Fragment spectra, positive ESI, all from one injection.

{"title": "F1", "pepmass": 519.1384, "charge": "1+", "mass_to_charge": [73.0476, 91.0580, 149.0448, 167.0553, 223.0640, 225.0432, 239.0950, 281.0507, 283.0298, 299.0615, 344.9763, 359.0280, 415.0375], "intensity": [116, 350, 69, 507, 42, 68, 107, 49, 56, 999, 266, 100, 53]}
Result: Reads as siloxane background ion. (p = 0.95). Observed at 109 s.

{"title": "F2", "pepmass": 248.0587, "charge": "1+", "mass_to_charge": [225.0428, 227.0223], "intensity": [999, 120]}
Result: Reads as siloxane background ion. (p = 0.95). Observed at 110 s.

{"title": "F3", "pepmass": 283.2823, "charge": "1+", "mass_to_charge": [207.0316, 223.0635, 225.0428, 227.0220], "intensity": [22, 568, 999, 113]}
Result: Reads as siloxane background ion. (p = 0.95) The spectrum may be mixed. Observed at 109 s.

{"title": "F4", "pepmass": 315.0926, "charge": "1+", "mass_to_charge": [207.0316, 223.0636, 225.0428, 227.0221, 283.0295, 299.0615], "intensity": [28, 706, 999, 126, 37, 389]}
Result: Reads as siloxane background ion. (p = 0.95). Observed at 109 s.

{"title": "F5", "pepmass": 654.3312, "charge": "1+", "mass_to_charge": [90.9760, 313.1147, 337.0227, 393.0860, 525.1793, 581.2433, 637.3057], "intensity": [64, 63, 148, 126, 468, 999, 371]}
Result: [M+NH4]+ of C33H50O8P2; best candidate, uncertain: CC(C)(C)c1ccc(OP2(=O)OCC3(CO2)COP(=O)(Oc2ccc(C(C)(C)C)cc2C(C)(C)C)OC3)c(C(C)(C)C)c1. Class: Organic phosphoric acids and derivatives. (p = 0.65). Observed at 107 s.
Peaks: 637.3057 C33H51O8P2+; 581.2433 C29H43O8P2+; 525.1793 C25H35O8P2+; 393.0860 C15H23O8P2+
Possible structures for C33H50O8P2 [M+NH4]+ (probability): CC(C)(C)c1ccc(OP2(=O)OCC3(CO2)COP(=O)(Oc2ccc(C(C)(C)C)cc2C(C)(C)C)OC3)c(C(C)(C)C)c1: 0.65; none of these: 0.35

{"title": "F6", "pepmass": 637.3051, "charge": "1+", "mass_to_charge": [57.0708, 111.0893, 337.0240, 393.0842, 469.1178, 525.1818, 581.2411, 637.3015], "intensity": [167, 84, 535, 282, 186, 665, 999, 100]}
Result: Ion formula probably C33H51O8P2+. Class: Organic phosphoric acids and derivatives. (p = 0.77). Observed at 107 s.
Peaks: 637.3015 precursor; 581.2411 C29H43O8P2+; 525.1818 C25H35O8P2+; 469.1178 C21H27O8P2+; 337.0240 C11H15O8P2+; 57.0708 C4H9+

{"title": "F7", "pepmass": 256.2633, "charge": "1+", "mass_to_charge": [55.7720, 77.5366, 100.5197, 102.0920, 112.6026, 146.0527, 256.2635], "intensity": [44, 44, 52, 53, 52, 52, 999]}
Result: Composition C16H34NO+; not identified further. A better scan would help confirm this. Observed at 107 s.

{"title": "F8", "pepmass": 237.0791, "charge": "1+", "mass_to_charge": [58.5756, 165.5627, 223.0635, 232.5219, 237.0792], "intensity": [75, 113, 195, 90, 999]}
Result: Reads as siloxane background ion. A better scan would help confirm this. (p = 0.93). Observed at 106 s.

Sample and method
Source: Homo sapiens
Mass spectrometer: Thermo Scientific Q Exactive Orbitrap
Time: run-in end (before transplantation)
Material: cerebrospinal fluid
Treatment: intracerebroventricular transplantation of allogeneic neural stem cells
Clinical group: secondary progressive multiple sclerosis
Method: lipidomics positive mode
Sample metadata: time group: REND
Title: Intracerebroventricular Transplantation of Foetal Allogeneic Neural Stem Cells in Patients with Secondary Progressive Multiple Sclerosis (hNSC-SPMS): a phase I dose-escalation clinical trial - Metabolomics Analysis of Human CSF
